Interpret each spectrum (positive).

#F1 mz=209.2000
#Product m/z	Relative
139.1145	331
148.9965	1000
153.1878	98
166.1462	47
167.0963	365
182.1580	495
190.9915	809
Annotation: Likely siloxane background ion. This scan alone may not settle the call. RT 30.8 min.

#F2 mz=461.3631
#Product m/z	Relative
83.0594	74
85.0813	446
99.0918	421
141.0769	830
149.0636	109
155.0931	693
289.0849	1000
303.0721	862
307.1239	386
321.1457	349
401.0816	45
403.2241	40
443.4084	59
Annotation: Tentative composition C29H49O4+. This ion alone may not settle the call. Much of the strong signal is not assigned to this ion. RT 31.0 min.

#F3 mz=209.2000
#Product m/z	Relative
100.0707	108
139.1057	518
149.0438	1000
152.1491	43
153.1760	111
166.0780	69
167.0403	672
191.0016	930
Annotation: Likely siloxane background ion. This scan alone may not settle the call. RT 31.0 min.

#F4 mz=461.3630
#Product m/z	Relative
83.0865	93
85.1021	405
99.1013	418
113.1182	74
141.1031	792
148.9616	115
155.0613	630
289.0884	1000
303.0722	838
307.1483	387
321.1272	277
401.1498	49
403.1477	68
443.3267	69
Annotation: Tentative composition C29H49O4+. This ion alone may not settle the call. Much of the strong signal is not assigned to this ion. RT 31.3 min.

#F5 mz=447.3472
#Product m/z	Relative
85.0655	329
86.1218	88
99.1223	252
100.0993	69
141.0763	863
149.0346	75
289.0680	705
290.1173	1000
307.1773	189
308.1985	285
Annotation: Tentative composition C28H47O4+. Much of the strong signal is not assigned to this ion. RT 31.5 min.

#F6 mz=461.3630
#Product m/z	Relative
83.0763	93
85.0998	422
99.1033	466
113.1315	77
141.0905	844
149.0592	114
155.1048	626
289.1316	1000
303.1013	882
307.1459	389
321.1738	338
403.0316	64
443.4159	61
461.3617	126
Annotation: Tentative composition C29H49O4+. This ion alone may not settle the call. Much of the strong signal is not assigned to this ion. RT 31.5 min.

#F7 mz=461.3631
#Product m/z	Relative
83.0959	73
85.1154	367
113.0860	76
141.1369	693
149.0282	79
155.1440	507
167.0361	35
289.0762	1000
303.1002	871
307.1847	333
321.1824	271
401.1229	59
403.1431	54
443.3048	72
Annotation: Tentative composition C29H49O4+. This ion alone may not settle the call. Much of the strong signal is not assigned to this ion. RT 31.9 min.

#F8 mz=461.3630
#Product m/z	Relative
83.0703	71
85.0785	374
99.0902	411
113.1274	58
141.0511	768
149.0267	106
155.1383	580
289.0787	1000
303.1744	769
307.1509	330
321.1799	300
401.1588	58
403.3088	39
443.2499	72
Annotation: Tentative composition C29H49O4+. This ion alone may not settle the call. Much of the strong signal is not assigned to this ion. RT 32.0 min.

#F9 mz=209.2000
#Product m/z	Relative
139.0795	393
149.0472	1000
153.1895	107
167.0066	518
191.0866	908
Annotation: Likely siloxane background ion. RT 32.1 min.

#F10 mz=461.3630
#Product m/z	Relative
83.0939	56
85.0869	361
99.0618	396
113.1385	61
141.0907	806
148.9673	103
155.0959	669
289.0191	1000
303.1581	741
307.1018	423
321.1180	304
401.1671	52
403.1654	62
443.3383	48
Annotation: Tentative composition C29H49O4+. This ion alone may not settle the call. Much of the strong signal is not assigned to this ion. RT 32.2 min.

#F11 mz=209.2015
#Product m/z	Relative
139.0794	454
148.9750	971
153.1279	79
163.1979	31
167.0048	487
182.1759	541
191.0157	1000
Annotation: Tentative composition C13H25N2+. This scan alone may not settle the call. Much of the strong signal is not assigned to this ion. RT 32.3 min.

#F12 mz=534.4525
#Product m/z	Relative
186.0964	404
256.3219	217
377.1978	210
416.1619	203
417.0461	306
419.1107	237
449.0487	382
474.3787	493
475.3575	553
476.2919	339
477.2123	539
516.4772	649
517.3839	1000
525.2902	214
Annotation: Tentative composition C33H60NO4+. This scan alone may not settle the call. Much of the strong signal is not assigned to this ion. RT 32.4 min.

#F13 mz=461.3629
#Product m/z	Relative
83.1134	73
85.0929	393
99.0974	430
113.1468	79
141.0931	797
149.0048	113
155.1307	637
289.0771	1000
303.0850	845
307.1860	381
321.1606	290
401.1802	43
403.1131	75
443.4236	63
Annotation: Tentative composition C29H49O4+. This scan alone may not settle the call. Much of the strong signal is not assigned to this ion. RT 32.6 min.

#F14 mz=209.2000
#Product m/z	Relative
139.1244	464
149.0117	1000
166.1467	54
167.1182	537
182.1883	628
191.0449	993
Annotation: Mass differences fit HCN to 182.1883. RT 32.6 min.

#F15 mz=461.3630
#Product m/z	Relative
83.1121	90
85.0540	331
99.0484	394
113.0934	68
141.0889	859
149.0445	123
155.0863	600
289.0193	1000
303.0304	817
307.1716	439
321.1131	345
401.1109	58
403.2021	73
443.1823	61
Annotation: Tentative composition C29H49O4+. This scan alone may not settle the call. Much of the strong signal is not assigned to this ion. RT 32.8 min.

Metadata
Species: Homo sapiens
Instrument: LTQ Velos ETD
Sample metadata: method: LC-MS/MS lipidomics, positive mode; material: cerebrospinal fluid; clinical group: reference population, no known metabolic disease
Project: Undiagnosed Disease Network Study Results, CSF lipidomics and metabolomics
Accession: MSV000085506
